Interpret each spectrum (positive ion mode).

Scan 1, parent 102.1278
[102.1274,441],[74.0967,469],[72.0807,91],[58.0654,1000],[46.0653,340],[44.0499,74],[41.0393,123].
[M+H]+ of C6H15N, probably Triethylamine, CCN(CC)CC. Likely class: Organonitrogen compounds. Estimated probability 0.80.
Structure candidates for C6H15N [M+H]+, most likely first: Triethylamine, CCN(CC)CC: 0.80; other: 0.20
Peak assignments: 102.1274: C6H16N+ precursor; 74.0967: C4H12N+; 72.0807: C4H10N+; 58.0654: C3H8N+; 46.0653: C2H8N+; 44.0499: C2H6N+; 41.0393: C3H5+

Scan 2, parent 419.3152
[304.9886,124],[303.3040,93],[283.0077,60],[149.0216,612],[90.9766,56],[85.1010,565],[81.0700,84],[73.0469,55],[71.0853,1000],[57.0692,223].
Ion formula probably C26H43O4+. The call may need more than this one scan. Estimated probability 0.61.
Structure candidates for C26H42O4 [M+H]+, most likely first: Diisononyl phthalate, CC(C)CCCCCCOC(=O)c1ccccc1C(=O)OCCCCCCC(C)C: 0.16; Maxacalcitol, C=C1C(=CC=C2CCCC3(C)C2CCC3C(C)OCCC(C)(C)O)CC(O)CC1O: 0.12; Bis(3,5,5-trimethylhexyl) phthalate, CC(CCOC(=O)c1ccccc1C(=O)OCCC(C)CC(C)(C)C)CC(C)(C)C: 0.05; Dinonyl phthalate, CCCCCCCCCOC(=O)c1ccccc1C(=O)OCCCCCCCCC: 0.04; other: 0.63
Peak assignments: 303.3040: C22H39+; 85.1010: C6H13+; 81.0700: C6H9+; 71.0853: C5H11+; 57.0692: C4H9+

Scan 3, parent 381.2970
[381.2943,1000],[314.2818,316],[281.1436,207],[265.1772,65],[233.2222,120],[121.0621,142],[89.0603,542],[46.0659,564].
Low-mass fragments fit 89.0603 C4H9O2+, 46.0659 C2H8N+. Often a marker: 89.0603 (polyethylene glycol unit); isomers are possible. No formula scored well. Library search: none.

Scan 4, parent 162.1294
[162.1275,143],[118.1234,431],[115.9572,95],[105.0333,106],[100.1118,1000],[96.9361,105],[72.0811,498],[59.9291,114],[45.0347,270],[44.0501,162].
Low-mass fragments fit 100.1118 C6H14N+, 72.0811 C4H10N+, 44.0501 C2H6N+. No formula scored well. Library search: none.

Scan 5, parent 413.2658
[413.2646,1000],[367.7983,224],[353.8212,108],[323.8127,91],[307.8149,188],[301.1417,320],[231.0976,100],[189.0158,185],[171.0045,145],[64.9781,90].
Tentatively Diisooctyl phthalate, CC(C)CCCCCOC(=O)c1ccccc1C(=O)OCCCCCC(C)C or a related isomer (C24H38O4, [M+Na]+).

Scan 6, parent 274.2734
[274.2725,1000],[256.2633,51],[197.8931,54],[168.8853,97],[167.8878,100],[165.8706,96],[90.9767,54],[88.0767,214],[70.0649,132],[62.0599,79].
Ion formula C16H36NO2+; adduct and structure open.

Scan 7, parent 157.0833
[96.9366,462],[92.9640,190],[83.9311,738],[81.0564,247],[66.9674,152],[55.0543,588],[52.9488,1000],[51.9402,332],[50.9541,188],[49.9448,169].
Likely inorganic or metal-containing ion. Estimated probability 0.80.

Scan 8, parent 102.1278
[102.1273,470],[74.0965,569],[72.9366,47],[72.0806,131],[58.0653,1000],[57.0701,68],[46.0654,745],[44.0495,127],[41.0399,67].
[M+H]+ of C6H15N, probably Triethylamine, CCN(CC)CC. Estimated probability 0.80.
Structure candidates for C6H15N [M+H]+, most likely first: Triethylamine, CCN(CC)CC: 0.80; other: 0.20
Peak assignments: 102.1273: C6H16N+ precursor; 74.0965: C4H12N+; 72.0806: C4H10N+; 58.0653: C3H8N+; 57.0701: C4H9+; 46.0654: C2H8N+; 44.0495: C2H6N+

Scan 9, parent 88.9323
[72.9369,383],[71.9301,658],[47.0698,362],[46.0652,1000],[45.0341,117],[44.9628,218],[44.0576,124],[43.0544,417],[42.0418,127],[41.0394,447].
Probably not a sample metabolite as such: iron adduct ion, FeHO2+. Estimated probability 0.97.

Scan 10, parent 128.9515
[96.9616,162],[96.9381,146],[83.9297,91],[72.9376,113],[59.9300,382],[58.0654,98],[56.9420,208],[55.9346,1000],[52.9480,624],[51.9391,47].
Likely inorganic or metal-containing ion. Estimated probability 0.80.

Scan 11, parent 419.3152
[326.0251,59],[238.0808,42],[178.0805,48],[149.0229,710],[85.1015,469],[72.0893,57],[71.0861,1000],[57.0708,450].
Ion formula probably C26H43O4+. The call may need more than this one scan. Estimated probability 0.73.
Peak assignments: 149.0229: C8H5O3+; 85.1015: C6H13+; 71.0861: C5H11+; 57.0708: C4H9+

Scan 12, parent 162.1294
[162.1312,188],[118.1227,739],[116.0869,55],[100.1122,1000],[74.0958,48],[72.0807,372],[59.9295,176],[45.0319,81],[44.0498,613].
Low-mass fragments fit 100.1122 C6H14N+, 72.0807 C4H10N+, 44.0498 C2H6N+. No formula scored well. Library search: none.

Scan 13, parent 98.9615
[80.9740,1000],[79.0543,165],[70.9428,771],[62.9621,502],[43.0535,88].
No formula scored well. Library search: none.

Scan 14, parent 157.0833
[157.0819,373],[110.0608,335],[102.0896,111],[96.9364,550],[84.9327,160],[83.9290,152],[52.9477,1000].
Likely inorganic or metal-containing ion. Estimated probability 0.80.

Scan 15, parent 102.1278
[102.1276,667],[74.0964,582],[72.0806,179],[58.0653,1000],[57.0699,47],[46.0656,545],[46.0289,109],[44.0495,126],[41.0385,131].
[M+H]+ of C6H15N, probably Triethylamine, CCN(CC)CC. Estimated probability 0.80.
Structure candidates for C6H15N [M+H]+, most likely first: Triethylamine, CCN(CC)CC: 0.80; other: 0.20
Peak assignments: 102.1276: C6H16N+ precursor; 74.0964: C4H12N+; 72.0806: C4H10N+; 58.0653: C3H8N+; 57.0699: C4H9+; 46.0656: C2H8N+; 44.0495: C2H6N+; 41.0385: C3H5+

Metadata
Species: Homo sapiens
Instrument: 6545 Q-TOF LC/MS
Study: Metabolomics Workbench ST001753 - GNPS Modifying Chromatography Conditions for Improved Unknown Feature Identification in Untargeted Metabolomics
